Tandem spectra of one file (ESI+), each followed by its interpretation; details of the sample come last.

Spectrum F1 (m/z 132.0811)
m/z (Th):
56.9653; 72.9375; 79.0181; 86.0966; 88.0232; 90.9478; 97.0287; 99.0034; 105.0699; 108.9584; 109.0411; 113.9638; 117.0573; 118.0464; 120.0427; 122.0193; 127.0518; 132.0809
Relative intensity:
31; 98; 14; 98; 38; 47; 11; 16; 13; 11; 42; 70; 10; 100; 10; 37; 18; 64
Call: Tentative composition C9H10N+. A better scan would help confirm this. Much of the strong signal is not assigned to this ion. RT = 1.0 min

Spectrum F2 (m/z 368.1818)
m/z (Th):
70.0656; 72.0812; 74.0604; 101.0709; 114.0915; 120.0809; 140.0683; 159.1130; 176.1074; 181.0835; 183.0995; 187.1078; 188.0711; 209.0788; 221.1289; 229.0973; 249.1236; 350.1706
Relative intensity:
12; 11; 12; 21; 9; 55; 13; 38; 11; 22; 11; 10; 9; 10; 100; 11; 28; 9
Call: Tentatively Thr-Phe-Thr, CC(O)C(N)C(=O)NC(Cc1ccccc1)C(=O)NC(C(=O)O)C(C)O or a related isomer (C17H25N3O6, [M+H]+). RT = 1.0 min.
Annotated peaks: 350.1706 C17H24N3O5+ loss of H2O; 249.1236 C13H17N2O3+ loss of C4H9NO3; 221.1289 C12H17N2O2+ loss of C5H9NO4; 209.0788 C9H11N3O3+•; 188.0711 C11H10NO2+ loss of C6H16N2O4; 187.1078 C8H15N2O3+ loss of C9H11NO3; 183.0995 C8H13N3O2+•; 176.1074 C11H14NO+ loss of C6H12N2O5; 159.1130 C7H15N2O2+; 120.0809 C8H10N+; 114.0915 C6H12NO+; 101.0709 C4H9N2O+; 74.0604 C3H8NO+; 72.0812 C4H10N+; 70.0656 C4H8N+
Ranked candidates for C17H25N3O6 [M+H]+: Thr-Phe-Thr, CC(O)C(N)C(=O)NC(Cc1ccccc1)C(=O)NC(C(=O)O)C(C)O 0.59; other 0.41

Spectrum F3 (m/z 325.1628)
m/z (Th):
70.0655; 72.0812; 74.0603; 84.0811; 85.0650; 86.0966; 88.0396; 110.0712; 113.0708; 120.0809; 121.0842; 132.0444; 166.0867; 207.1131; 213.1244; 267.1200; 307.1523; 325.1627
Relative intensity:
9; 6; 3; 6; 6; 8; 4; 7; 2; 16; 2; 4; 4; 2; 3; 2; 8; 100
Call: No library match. Candidate ion formulas, none certain: C13H21N6O4+, score 0.58; C12H25N2O8+, score 0.10. Top candidate: [M+H]+ of C13H20N6O4. Assuming C13H21N6O4+: main product ions: 307.1523 C13H19N6O3+, 267.1200 C10H15N6O3+, 213.1244 C10H17N2O3+, 207.1131 C11H15N2O2+, 166.0867 C9H12NO2+, 132.0444 C8H6NO+, 120.0809 C8H10N+, 113.0708 C5H9N2O+, 110.0712 C5H8N3+, 88.0396 C3H6NO2+, 86.0966 C5H12N+, 85.0650 C5H9O+, 84.0811 C5H10N+, 74.0603 C3H8NO+, 72.0812 C4H10N+, 70.0655 C4H8N+. Precursor loses H2O to 307.1523. RT = 1.2 min

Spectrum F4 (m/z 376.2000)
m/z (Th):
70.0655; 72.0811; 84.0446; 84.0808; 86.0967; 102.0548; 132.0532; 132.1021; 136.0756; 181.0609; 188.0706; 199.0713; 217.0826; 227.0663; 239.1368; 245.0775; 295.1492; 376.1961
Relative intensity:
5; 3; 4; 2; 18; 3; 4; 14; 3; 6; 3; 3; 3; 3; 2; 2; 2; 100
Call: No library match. Formula: undetermined. Fragments with one fitting formula: 102.0548 C4H8NO2+, 86.0967 C5H12N+, 84.0808 C5H10N+, 84.0446 C4H6NO+, 72.0811 C4H10N+, 70.0655 C4H8N+. Possible markers: 86.0967 (leucine or isoleucine immonium), 84.0446 (glutamate or glutamine fragment), 70.0655 (proline immonium). RT = 1.1 min

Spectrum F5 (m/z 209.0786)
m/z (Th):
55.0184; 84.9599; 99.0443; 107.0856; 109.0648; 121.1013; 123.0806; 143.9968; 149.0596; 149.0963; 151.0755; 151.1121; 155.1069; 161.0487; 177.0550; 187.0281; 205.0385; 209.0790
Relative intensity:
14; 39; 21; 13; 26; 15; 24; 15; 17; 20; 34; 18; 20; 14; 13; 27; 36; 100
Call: The ion is C9H14NaO4+. Another ion of the same compound would help confirm this. RT = 1.0 min

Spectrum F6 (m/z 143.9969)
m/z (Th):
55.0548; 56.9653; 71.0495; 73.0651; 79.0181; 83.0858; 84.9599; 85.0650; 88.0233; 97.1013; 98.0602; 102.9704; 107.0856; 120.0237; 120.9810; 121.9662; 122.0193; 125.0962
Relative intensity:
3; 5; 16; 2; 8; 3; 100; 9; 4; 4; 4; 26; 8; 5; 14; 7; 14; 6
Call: Probably not a sample metabolite as such: calcium adduct ion, CaC3H6NO3+. RT = 1.1 min

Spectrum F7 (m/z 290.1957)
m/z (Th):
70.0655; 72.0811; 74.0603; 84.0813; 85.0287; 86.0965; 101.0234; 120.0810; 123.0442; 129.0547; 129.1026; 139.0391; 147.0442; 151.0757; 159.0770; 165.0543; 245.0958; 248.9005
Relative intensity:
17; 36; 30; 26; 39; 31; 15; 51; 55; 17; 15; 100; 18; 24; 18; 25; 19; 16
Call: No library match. Formula: undetermined. Fragments with one fitting formula: 120.0810 C8H10N+, 101.0234 C4H5O3+, 86.0965 C5H12N+, 85.0287 C4H5O2+, 84.0813 C5H10N+, 74.0603 C3H8NO+, 72.0811 C4H10N+, 70.0655 C4H8N+. Possible markers: 120.0810 (phenylalanine immonium), 86.0965 (leucine or isoleucine immonium), 84.0813 (lysine or pipecolate immonium). RT = 1.2 min

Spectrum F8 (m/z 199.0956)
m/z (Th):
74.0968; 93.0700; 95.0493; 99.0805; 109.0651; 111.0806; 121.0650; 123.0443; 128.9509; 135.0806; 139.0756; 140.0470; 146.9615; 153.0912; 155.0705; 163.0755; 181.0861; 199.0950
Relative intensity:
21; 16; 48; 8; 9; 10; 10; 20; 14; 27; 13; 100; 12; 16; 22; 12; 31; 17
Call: Ion C10H15O4+, likely [M+H]+ of C10H14O4; structure open. A better scan would help confirm this. RT = 1.1 min.
Annotated peaks: 199.0950 precursor; 181.0861 C10H13O3+ loss of H2O; 163.0755 C10H11O2+ loss of 2 H2O; 155.0705 C8H11O3+ loss of C2H4O; 153.0912 C9H13O2+ loss of CH2O2; 140.0470 C7H8O3+•; 139.0756 C8H11O2+ loss of C2H4O2; 135.0806 C9H11O+ loss of CH2O2 + H2O; 123.0443 C7H7O2+ loss of C3H8O2; 121.0650 C8H9O+ loss of C2H6O3; 111.0806 C7H11O+ loss of C3H4O3; 109.0651 C7H9O+ loss of C3H6O3; 99.0805 C6H11O+ loss of C4H4O3; 95.0493 C6H7O+ loss of C4H8O3; 93.0700 C7H9+ loss of C3H6O4

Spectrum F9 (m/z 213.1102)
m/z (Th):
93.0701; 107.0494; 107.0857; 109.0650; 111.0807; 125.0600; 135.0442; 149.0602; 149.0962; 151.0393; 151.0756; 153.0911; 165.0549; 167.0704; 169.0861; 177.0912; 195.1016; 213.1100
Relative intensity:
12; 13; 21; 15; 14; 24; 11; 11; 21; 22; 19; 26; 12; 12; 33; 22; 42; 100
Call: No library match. Formula: undetermined. RT = 1.1 min

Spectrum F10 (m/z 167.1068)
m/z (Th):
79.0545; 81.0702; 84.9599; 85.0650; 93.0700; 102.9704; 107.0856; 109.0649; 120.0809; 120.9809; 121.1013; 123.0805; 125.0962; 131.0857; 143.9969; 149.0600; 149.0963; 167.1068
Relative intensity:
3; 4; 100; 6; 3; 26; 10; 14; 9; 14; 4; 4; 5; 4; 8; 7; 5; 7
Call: Ion C10H15O2+, likely [M+H]+ of C10H14O2; structure open. Much of the strong signal is not assigned to this ion. RT = 1.2 min

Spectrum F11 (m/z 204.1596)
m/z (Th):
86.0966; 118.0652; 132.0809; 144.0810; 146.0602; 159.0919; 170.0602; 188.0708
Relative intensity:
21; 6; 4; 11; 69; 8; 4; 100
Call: The ion is C10H22NO3+. A better scan would help confirm this. Much of the strong signal is not assigned to this ion. RT = 1.0 min

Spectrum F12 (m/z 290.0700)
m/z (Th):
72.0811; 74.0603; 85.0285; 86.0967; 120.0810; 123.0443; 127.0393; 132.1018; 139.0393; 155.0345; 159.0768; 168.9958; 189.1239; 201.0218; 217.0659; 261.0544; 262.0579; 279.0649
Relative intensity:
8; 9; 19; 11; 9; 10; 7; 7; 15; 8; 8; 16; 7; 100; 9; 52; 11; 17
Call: Ion C11H16NO6S+, likely [M+H]+ of C11H15NO6S; structure open. A better scan would help confirm this. RT = 1.1 min.
Annotated peaks: 201.0218 C8H9O4S+ loss of C3H7NO2; 168.9958 C7H5O3S+ loss of C4H11NO3; 155.0345 C7H7O4+ loss of C4H9NO2S; 139.0393 C7H7O3+ loss of C4H9NO3S; 127.0393 C6H7O3+ loss of C5H9NO3S; 123.0443 C7H7O2+ loss of C4H9NO4S; 120.0810 C8H10N+ loss of C3H6O6S; 86.0967 C5H12N+; 85.0285 C4H5O2+; 74.0603 C3H8NO+; 72.0811 C4H10N+

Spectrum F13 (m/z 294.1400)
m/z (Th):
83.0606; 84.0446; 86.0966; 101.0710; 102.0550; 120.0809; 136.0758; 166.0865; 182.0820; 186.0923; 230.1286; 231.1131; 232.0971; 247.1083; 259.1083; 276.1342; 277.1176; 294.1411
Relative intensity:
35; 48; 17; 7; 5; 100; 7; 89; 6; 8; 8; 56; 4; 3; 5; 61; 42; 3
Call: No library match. Formula: undetermined. Fragments with one fitting formula: 101.0710 C4H9N2O+, 86.0966 C5H12N+, 84.0446 C4H6NO+, 83.0606 C4H7N2+. Possible markers: 86.0966 (leucine or isoleucine immonium), 84.0446 (glutamate or glutamine fragment). RT = 1.1 min

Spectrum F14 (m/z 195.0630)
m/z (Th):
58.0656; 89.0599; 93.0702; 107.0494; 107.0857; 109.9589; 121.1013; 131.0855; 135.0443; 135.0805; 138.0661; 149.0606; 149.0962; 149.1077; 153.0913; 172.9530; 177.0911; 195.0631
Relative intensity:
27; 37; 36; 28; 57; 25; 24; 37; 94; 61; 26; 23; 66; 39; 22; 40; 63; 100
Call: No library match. Formula: undetermined. Fragments with one fitting formula: 93.0702 C7H9+, 89.0599 C4H9O2+, 58.0656 C3H8N+. Possible markers: 89.0599 (polyethylene glycol unit). RT = 1.2 min

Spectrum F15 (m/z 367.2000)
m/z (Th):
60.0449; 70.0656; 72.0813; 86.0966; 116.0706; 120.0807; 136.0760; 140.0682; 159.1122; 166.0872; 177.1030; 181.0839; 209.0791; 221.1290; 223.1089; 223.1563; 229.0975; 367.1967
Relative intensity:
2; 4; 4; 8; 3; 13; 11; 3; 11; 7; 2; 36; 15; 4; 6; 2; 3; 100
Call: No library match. Formula: undetermined. Fragments with one fitting formula: 120.0807 C8H10N+, 116.0706 C5H10NO2+, 86.0966 C5H12N+, 72.0813 C4H10N+, 70.0656 C4H8N+, 60.0449 C2H6NO+. Possible markers: 120.0807 (phenylalanine immonium), 86.0966 (leucine or isoleucine immonium). RT = 1.1 min

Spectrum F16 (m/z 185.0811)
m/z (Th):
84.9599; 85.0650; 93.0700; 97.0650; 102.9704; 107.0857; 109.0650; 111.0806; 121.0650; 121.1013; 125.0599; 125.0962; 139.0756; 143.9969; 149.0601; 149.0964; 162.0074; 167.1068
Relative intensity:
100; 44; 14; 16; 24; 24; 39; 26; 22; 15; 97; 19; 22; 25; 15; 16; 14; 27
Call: Ion C9H13O4+, likely [M+H]+ of C9H12O4; structure open. RT = 1.1 min.
Annotated peaks: 149.0601 C9H9O2+ loss of 2 H2O; 139.0756 C8H11O2+ loss of CH2O2; 125.0599 C7H9O2+ loss of C2H4O2; 121.0650 C8H9O+ loss of CH2O2 + H2O; 111.0806 C7H11O+ loss of C2H2O3; 109.0650 C7H9O+ loss of C2H4O3; 107.0857 C8H11+ loss of CH2O4; 97.0650 C6H9O+ loss of C3H4O3; 93.0700 C7H9+ loss of C2H4O4; 85.0650 C5H9O+ loss of C4H4O3

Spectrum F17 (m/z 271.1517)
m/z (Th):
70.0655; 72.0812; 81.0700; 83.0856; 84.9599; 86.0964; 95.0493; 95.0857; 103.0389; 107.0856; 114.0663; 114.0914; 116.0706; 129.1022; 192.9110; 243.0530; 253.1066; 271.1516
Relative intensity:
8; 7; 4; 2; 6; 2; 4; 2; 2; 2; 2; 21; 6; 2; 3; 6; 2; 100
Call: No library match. Formula: undetermined. Fragments with one fitting formula: 107.0856 C8H11+, 103.0389 C4H7O3+, 95.0857 C7H11+, 86.0964 C5H12N+, 83.0856 C6H11+, 81.0700 C6H9+, 72.0812 C4H10N+, 70.0655 C4H8N+. Possible markers: 70.0655 (proline immonium). RT = 1.1 min

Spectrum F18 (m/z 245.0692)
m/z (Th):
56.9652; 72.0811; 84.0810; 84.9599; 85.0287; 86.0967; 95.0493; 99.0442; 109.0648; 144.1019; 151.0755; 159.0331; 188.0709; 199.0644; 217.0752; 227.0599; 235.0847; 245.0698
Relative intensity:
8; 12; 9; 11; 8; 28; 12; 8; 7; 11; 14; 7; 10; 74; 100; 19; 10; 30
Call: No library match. Candidate ion formulas, none certain: C10H14ClN2O3+, score 0.41. Precursor loses H2O to 227.0599, CO to 217.0752, CH2O2 to 199.0644. Fragments with one fitting formula: 86.0967 C5H12N+, 85.0287 C4H5O2+, 84.0810 C5H10N+, 72.0811 C4H10N+. Possible markers: 86.0967 (leucine or isoleucine immonium). RT = 1.0 min

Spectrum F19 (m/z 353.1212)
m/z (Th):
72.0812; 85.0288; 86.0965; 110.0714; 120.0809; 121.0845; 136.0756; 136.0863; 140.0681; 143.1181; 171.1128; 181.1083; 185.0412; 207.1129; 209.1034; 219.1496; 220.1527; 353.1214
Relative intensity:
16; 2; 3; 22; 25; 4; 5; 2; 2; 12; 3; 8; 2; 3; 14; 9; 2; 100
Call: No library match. Formula: undetermined. Fragments with one fitting formula: 120.0809 C8H10N+, 86.0965 C5H12N+, 85.0288 C4H5O2+, 72.0812 C4H10N+. Possible markers: 120.0809 (phenylalanine immonium). RT = 1.1 min

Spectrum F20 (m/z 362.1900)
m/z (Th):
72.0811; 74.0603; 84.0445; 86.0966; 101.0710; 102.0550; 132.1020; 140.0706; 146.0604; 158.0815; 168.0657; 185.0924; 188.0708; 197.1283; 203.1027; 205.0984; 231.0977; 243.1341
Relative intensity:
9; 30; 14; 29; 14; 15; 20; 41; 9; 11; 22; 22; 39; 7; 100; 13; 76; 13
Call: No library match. Formula: undetermined. Fragments with one fitting formula: 102.0550 C4H8NO2+, 101.0710 C4H9N2O+, 86.0966 C5H12N+, 84.0445 C4H6NO+, 74.0603 C3H8NO+, 72.0811 C4H10N+. Possible markers: 86.0966 (leucine or isoleucine immonium). RT = 1.2 min

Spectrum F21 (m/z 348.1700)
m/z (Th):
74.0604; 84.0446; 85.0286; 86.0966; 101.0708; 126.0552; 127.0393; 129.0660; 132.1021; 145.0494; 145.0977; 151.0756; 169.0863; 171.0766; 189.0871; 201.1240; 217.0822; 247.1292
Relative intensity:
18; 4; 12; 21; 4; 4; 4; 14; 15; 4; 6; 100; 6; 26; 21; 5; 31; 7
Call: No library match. Formula: undetermined. Fragments with one fitting formula: 129.0660 C5H9N2O2+, 86.0966 C5H12N+, 85.0286 C4H5O2+, 74.0604 C3H8NO+. Possible markers: 86.0966 (leucine or isoleucine immonium). RT = 1.1 min

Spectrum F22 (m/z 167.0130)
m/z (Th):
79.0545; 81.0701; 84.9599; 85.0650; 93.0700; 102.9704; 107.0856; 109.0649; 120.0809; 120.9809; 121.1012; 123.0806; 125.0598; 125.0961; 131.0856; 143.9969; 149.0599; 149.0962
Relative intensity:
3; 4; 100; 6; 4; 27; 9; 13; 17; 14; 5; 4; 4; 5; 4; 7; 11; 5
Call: Probably not a sample metabolite as such: calcium adduct ion, CaC5H7N2O2+. A better scan would help confirm this. RT = 1.2 min

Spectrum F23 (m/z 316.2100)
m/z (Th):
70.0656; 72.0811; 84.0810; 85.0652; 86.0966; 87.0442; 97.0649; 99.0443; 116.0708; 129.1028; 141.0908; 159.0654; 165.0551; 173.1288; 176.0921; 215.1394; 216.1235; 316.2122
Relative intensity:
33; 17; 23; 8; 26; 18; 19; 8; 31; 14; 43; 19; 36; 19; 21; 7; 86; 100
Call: Ion C16H30NO5+, likely [M+H]+ of C16H29NO5; structure open. A better scan would help confirm this. RT = 1.2 min.
Annotated peaks: 316.2122 precursor; 216.1235 C10H18NO4+ loss of C6H12O; 176.0921 C7H14NO4+ loss of C9H16O; 165.0551 C9H9O3+ loss of C7H21NO2; 159.0654 C7H11O4+ loss of C9H19NO; 141.0908 C8H13O2+ loss of C8H17NO3; 116.0708 C5H10NO2+; 99.0443 C5H7O2+; 97.0649 C6H9O+; 87.0442 C4H7O2+; 86.0966 C5H12N+; 85.0652 C5H9O+; 84.0810 C5H10N+; 72.0811 C4H10N+; 70.0656 C4H8N+
Ranked candidates for C16H29NO5 [M+H]+: COC(=O)CCC(=O)OCCN1C(C)(C)CC(O)CC1(C)C 0.35; C=C(CC(=O)OC)OOCCN1C(C)(C)CC(O)CC1(C)C 0.04; other 0.61

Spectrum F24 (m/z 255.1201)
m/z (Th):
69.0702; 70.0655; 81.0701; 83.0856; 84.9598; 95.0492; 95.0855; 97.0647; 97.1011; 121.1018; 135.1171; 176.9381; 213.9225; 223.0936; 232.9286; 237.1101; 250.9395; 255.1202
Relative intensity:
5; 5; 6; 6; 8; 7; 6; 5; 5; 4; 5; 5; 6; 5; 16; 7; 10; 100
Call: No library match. Formula: undetermined. Precursor loses H2O to 237.1101, CH4O to 223.0936. Fragments with one fitting formula: 97.1011 C7H13+, 95.0855 C7H11+, 83.0856 C6H11+, 81.0701 C6H9+, 70.0655 C4H8N+, 69.0702 C5H9+. Possible markers: 70.0655 (proline immonium). RT = 1.2 min

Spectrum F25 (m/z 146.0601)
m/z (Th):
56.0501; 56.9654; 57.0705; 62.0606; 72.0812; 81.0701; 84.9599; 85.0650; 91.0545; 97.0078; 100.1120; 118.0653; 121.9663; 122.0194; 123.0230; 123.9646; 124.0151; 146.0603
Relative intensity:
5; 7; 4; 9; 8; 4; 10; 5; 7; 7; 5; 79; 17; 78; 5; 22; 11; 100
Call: The ion is C9H8NO+. RT = 1.2 min

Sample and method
Organism or sample type: Homo sapiens
Instrument: Q Exactive
Run details: material: vagina; method: C18 positive ESI, Q Exactive; extract: ethanol-water (9:1); clinical group: healthy
Study: Amerindians UrbanizationGradient
Keywords: feces, urine, skin, urban
